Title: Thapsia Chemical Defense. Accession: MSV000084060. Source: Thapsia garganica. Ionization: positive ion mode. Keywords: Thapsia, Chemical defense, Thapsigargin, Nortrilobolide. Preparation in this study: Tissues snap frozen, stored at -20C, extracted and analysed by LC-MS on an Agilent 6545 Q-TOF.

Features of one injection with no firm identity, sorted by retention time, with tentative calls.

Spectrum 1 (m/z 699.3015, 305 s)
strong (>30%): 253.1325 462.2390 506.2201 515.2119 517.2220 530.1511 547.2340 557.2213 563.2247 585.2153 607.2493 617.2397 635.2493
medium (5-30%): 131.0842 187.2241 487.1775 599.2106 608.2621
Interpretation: C38H43N4O9+; most likely C38H42N4O9 as [M+H]+. No structure assigned. Class: Tetrapyrroles and derivatives. This scan alone may not settle the call. Estimated probability 0.90.
Structure candidates for C38H42N4O9 [M+H]+, most likely first: COC(=O)CCC1=C(CC(=O)OC)c2cc3[nH]c(cc4nc(cc5[nH]c(cc1n2)c(CCC(=O)OC)c5CC(=O)OC)C(C)(C)C4=O)c(C)c3C (8%); COC(=O)CCC1=C(CC(=O)OC)c2cc3[nH]c(cc4nc(cc5[nH]c(cc1n2)c(CCC(=O)OC)c5CC(=O)OC)C(=O)C4(C)C)c(C)c3C (7%); CCc1c(C)c2cc3[nH]c(cc4nc(c(C(C(=O)OC)C(=O)OC)c5nc(cc1[nH]2)C(C)=C5C(=O)OC)C(CCC(=O)OC)C4C)c(C)c3C=O (in silico) (4%); something else (81%)
Assigned peaks: 131.0842 C10H11+; 253.1325 C16H17N2O+; 506.2201 C35H28N3O+; 515.2119 C25H31N4O8+; 530.1511 C28H24N3O8+; 557.2213 C27H33N4O9+; 585.2153 C35H29N4O5+; 599.2106 C32H31N4O8+; 617.2397 C36H33N4O6+ loss of C2H10O3; 635.2493 C36H35N4O7+ loss of C2H8O2

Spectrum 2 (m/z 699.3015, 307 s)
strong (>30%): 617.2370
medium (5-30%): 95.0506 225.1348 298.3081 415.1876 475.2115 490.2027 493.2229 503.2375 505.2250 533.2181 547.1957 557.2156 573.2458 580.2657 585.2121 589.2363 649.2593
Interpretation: C38H43N4O9+; most likely C38H42N4O9 as [M+H]+. No structure assigned. Class: Tetrapyrroles and derivatives. This scan alone may not settle the call. Estimated probability 0.88.
Structure candidates for C38H42N4O9 [M+H]+, most likely first: COC(=O)CCC1=C(CC(=O)OC)c2cc3[nH]c(cc4nc(cc5[nH]c(cc1n2)c(CCC(=O)OC)c5CC(=O)OC)C(C)(C)C4=O)c(C)c3C (8%); COC(=O)CCC1=C(CC(=O)OC)c2cc3[nH]c(cc4nc(cc5[nH]c(cc1n2)c(CCC(=O)OC)c5CC(=O)OC)C(=O)C4(C)C)c(C)c3C (7%); CCc1c(C)c2cc3[nH]c(cc4nc(c(C(C(=O)OC)C(=O)OC)c5nc(cc1[nH]2)C(C)=C5C(=O)OC)C(CCC(=O)OC)C4C)c(C)c3C=O (in silico) (4%); something else (81%)
Assigned peaks: 225.1348 C10H17N4O2+; 503.2375 C26H35N2O8+; 547.1957 C31H31O9+; 557.2156 C33H33O8+; 589.2363 C32H35N3O8+•; 617.2370 C36H33N4O6+ loss of C2H10O3; 649.2593 C37H37N4O7+ loss of CH6O2

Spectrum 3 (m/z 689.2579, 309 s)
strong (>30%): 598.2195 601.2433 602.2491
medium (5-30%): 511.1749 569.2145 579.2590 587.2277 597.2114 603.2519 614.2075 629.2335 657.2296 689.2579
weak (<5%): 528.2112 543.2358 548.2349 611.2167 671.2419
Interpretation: C37H38N4NaO8+; most likely C37H38N4O8 as [M+Na]+. No structure assigned. Class: Tetrapyrroles and derivatives. Another ion of the same compound would help confirm this. Estimated probability 0.90.
Assigned peaks: 611.2167 C36H32N2NaO6+ loss of CH6N2O2; 614.2075 C34H31N4NaO6+•; 629.2335 C35H34N4NaO6+ loss of C2H4O2; 657.2296 C36H34N4NaO7+ loss of CH4O; 671.2419 C37H36N4NaO7+ loss of H2O; 689.2579 C37H38N4NaO8+ precursor

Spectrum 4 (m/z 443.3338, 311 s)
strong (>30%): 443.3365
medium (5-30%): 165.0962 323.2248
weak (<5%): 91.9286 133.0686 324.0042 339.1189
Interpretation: Ion formula probably C23H48NaO6+. This scan alone may not settle the call.

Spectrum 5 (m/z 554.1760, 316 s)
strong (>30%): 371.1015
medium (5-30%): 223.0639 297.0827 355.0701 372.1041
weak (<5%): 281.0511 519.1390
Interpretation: Likely siloxane background ion. Estimated probability 0.95.

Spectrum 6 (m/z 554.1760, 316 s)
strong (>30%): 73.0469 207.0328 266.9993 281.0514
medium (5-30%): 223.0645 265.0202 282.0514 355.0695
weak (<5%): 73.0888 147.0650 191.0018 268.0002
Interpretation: Likely siloxane background ion. Estimated probability 0.95.

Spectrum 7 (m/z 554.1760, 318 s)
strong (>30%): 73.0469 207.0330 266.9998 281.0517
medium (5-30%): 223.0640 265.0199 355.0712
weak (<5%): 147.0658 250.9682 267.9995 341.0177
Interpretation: Likely siloxane background ion. Estimated probability 0.95.

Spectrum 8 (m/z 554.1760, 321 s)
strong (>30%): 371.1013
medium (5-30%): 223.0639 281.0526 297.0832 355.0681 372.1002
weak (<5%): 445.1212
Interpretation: Likely siloxane background ion. Estimated probability 0.95.

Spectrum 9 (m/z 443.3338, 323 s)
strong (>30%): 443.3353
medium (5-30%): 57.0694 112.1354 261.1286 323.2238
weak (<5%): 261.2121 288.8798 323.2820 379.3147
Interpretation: C23H48NaO6+; most likely C23H48O6 as [M+Na]+. No structure assigned. Class: Organooxygen compounds. Estimated probability 0.71.
Structure candidates for C23H48O6 [M+Na]+, most likely first: 2-[2-[2-[2-(2-tridecoxyethoxy)ethoxy]ethoxy]ethoxy]ethanol, CCCCCCCCCCCCCOCCOCCOCCOCCOCCO (21%); CC(C)CCCCCCCCCCOCCOCCOCCOCCOCCO (5%); something else (74%)
Assigned peaks: 57.0694 C4H9+; 261.1286 C10H22NaO6+; 379.3147 C22H44NaO3+ loss of CH2O2 + H2O; 443.3353 C23H48NaO6+ precursor

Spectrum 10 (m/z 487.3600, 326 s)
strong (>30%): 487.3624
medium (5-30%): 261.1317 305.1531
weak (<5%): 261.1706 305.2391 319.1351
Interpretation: Ion formula probably C25H52NaO7+. This scan alone may not settle the call.

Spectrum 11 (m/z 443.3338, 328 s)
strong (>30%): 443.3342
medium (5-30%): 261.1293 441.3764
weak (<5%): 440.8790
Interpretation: Ion formula probably C23H48NaO6+. Class: Organooxygen compounds. Estimated probability 0.81.
Structure candidates for C23H48O6 [M+Na]+, most likely first: 2-[2-[2-[2-(2-tridecoxyethoxy)ethoxy]ethoxy]ethoxy]ethanol, CCCCCCCCCCCCCOCCOCCOCCOCCOCCO (25%); CC(C)CCCCCCCCCCOCCOCCOCCOCCOCCO (4%); something else (71%)
Assigned peaks: 261.1293 C10H22NaO6+; 443.3342 C23H48NaO6+ precursor

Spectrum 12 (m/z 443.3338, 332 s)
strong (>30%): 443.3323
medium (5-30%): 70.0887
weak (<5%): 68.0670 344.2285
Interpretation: Ion formula probably C23H48NaO6+. This scan alone may not settle the call.

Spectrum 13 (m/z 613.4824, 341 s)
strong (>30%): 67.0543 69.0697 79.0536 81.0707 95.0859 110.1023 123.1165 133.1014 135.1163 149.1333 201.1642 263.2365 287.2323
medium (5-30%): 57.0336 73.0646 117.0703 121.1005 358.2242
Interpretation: Ion formula probably C39H65O5+.
Assigned peaks: 57.0336 C3H5O+; 67.0543 C5H7+; 69.0697 C5H9+; 73.0646 C4H9O+; 79.0536 C6H7+; 81.0707 C6H9+; 95.0859 C7H11+; 117.0703 C9H9+; 121.1005 C9H13+; 123.1165 C9H15+; 133.1014 C10H13+; 135.1163 C10H15+; 201.1642 C15H21+; 263.2365 C18H31O+

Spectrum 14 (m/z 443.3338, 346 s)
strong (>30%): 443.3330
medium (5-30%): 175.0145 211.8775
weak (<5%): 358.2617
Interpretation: Ion formula probably C23H48NaO6+. This scan alone may not settle the call.

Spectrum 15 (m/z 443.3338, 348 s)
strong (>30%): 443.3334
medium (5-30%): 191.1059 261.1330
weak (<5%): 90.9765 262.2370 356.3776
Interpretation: Ion formula probably C23H48NaO6+. This scan alone may not settle the call.

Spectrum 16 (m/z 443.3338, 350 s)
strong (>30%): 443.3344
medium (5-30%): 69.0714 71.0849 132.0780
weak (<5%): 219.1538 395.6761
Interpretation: Ion formula probably C23H48NaO6+. This scan alone may not settle the call. Estimated probability 0.70.
Structure candidates for C23H48O6 [M+Na]+, most likely first: 2-[2-[2-[2-(2-tridecoxyethoxy)ethoxy]ethoxy]ethoxy]ethanol, CCCCCCCCCCCCCOCCOCCOCCOCCOCCO (18%); something else (82%)
Assigned peaks: 71.0849 C5H11+; 443.3344 C23H48NaO6+ precursor

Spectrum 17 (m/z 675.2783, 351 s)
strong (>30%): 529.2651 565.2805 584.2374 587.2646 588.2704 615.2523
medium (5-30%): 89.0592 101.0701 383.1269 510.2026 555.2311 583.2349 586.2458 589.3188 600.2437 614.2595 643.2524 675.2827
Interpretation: C37H40N4NaO7+; most likely C37H40N4O7 as [M+Na]+. No structure assigned. This scan alone may not settle the call. Estimated probability 0.80.
Structure candidates for C37H40N4O7 [M+Na]+, most likely first: C=Cc1c(C)c2cc3nc(c(C(=O)C(=O)OC)c4[nH]c(cc5nc(cc1[nH]2)C(C)=C5CC)c(C)c4C(=O)OC)C(CCC(=O)OC)C3C (25%); C=Cc1c(C)c2cc3nc(c4c5nc(cc6[nH]c(cc1[nH]2)c(C)c6CC)C(C)=C5C(=O)OC4(OC)C(=O)OC)C(CCC(=O)OC)C3C (11%); something else (64%)
Assigned peaks: 101.0701 C4H9N2O+; 583.2349 C36H31N4O4+ loss of CH9NaO3; 600.2437 C35H35N3NaO5+ loss of C2H5NO2; 614.2595 C36H37N3NaO5+ loss of CH3NO2; 615.2523 C35H36N4NaO5+ loss of C2H4O2; 643.2524 C36H36N4NaO6+ loss of CH4O; 675.2827 C37H40N4NaO7+ precursor

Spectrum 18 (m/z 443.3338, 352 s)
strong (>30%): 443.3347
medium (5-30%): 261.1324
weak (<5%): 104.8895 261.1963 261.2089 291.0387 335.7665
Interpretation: Ion formula probably C23H48NaO6+. This scan alone may not settle the call.

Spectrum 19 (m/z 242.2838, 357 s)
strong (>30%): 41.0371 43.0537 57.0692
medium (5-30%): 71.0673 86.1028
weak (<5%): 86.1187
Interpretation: Ion formula C16H36N+; adduct and structure open. This scan alone may not settle the call. Some main peaks are unassigned, so the spectrum may be mixed.

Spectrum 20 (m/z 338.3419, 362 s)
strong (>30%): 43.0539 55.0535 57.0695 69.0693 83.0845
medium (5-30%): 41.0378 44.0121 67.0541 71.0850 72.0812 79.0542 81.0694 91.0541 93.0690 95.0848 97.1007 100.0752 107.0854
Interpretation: Tentatively the lipid FA 22:1 amide (C22H43NO, [M+H]+). Estimated probability 0.50.
Assigned peaks: 41.0378 C3H5+; 43.0539 C3H7+; 44.0121 CH2NO+; 55.0535 C4H7+; 57.0695 C4H9+; 67.0541 C5H7+; 69.0693 C5H9+; 71.0850 C5H11+; 72.0812 C4H10N+; 79.0542 C6H7+; 81.0694 C6H9+; 83.0845 C6H11+; 91.0541 C7H7+; 93.0690 C7H9+; 95.0848 C7H11+; 97.1007 C7H13+; 100.0752 C5H10NO+; 107.0854 C8H11+

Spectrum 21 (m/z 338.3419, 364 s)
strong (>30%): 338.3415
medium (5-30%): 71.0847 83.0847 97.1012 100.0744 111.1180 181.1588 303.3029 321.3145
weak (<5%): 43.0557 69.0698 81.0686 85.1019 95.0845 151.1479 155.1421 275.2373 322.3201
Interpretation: Tentatively the lipid FA 22:1 amide (C22H43NO, [M+H]+). Estimated probability 0.60.
Assigned peaks: 69.0698 C5H9+; 71.0847 C5H11+; 81.0686 C6H9+; 83.0847 C6H11+; 85.1019 C6H13+; 95.0845 C7H11+; 97.1012 C7H13+; 100.0744 C5H10NO+; 151.1479 C11H19+; 155.1421 C10H19O+; 181.1588 C12H21O+; 303.3029 C22H39+ loss of H2O + NH3; 321.3145 C22H41O+ loss of NH3; 338.3415 C22H44NO+ precursor

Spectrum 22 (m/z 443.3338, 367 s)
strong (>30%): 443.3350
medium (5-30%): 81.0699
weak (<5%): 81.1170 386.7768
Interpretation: Ion formula probably C23H48NaO6+. This scan alone may not settle the call. Estimated probability 0.81.
Structure candidates for C23H48O6 [M+Na]+, most likely first: 2-[2-[2-[2-(2-tridecoxyethoxy)ethoxy]ethoxy]ethoxy]ethanol, CCCCCCCCCCCCCOCCOCCOCCOCCOCCO (20%); CC(C)CCCCCCCCCCOCCOCCOCCOCCOCCO (4%); something else (76%)
Assigned peaks: 81.0699 C6H9+; 443.3350 C23H48NaO6+ precursor

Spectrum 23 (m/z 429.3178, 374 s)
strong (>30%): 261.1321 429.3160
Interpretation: Ion formula probably C22H46NaO6+. This scan alone may not settle the call. Estimated probability 0.79.
Assigned peaks: 261.1321 C10H22NaO6+; 429.3160 C22H46NaO6+ precursor

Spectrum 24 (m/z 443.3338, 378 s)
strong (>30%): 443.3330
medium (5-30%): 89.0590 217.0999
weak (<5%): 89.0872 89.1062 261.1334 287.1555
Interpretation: Ion formula probably C23H48NaO6+. This scan alone may not settle the call. Estimated probability 0.86.
Structure candidates for C23H48O6 [M+Na]+, most likely first: 2-[2-[2-[2-(2-tridecoxyethoxy)ethoxy]ethoxy]ethoxy]ethanol, CCCCCCCCCCCCCOCCOCCOCCOCCOCCO (21%); CC(C)CCCCCCCCCCOCCOCCOCCOCCOCCO (4%); CC(C)CC(C)CCCC(C)CCOCCOCCOCCOCCOCCO (3%); something else (72%)

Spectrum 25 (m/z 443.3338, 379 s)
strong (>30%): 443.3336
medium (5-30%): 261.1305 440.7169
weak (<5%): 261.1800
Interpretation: Ion formula probably C23H48NaO6+. Class: Organooxygen compounds. Estimated probability 0.62.
Structure candidates for C23H48O6 [M+Na]+, most likely first: 2-[2-[2-[2-(2-tridecoxyethoxy)ethoxy]ethoxy]ethoxy]ethanol, CCCCCCCCCCCCCOCCOCCOCCOCCOCCO (33%); something else (67%)
Assigned peaks: 261.1305 C10H22NaO6+; 443.3336 C23H48NaO6+ precursor
